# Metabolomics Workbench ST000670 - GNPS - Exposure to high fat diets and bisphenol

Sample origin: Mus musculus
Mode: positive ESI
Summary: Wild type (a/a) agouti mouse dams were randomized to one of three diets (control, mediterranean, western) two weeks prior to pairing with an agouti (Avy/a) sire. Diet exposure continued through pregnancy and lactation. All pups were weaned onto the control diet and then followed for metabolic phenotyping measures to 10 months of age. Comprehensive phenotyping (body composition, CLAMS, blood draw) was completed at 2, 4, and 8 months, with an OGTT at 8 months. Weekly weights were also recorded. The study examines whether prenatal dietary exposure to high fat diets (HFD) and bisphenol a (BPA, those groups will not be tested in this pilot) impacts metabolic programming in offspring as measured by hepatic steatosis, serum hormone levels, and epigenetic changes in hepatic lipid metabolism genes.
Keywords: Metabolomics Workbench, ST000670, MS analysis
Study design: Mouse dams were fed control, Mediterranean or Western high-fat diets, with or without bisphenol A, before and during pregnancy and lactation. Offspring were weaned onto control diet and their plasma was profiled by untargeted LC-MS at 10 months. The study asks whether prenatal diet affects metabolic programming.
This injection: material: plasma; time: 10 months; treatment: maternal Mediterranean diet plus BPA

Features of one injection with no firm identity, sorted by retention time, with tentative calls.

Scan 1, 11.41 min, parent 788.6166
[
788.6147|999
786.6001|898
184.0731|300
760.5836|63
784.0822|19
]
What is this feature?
Tentative composition C44H87NO8P+.

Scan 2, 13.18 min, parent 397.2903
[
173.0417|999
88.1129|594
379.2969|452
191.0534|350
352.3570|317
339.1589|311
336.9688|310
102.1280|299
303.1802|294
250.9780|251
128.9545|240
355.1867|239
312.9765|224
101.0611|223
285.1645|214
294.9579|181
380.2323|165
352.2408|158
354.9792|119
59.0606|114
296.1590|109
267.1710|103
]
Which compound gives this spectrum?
Small ions: 102.1280 C6H16N+, 88.1129 C5H14N+, 59.0606 C2H7N2+.

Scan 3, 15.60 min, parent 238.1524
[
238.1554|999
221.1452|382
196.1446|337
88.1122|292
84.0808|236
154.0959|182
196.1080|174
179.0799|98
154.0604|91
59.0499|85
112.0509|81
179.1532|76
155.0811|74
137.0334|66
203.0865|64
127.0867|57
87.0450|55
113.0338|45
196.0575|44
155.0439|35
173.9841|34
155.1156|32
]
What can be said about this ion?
Losses from the precursor: C3H9N to 179.0799. Small ions: 113.0338 C4H5N2O2+, 88.1122 C5H14N+, 87.0450 C4H7O2+, 84.0808 C5H10N+, 59.0499 C3H7O+. Often a marker: 84.0808 (lysine or pipecolate immonium); isomers are possible.
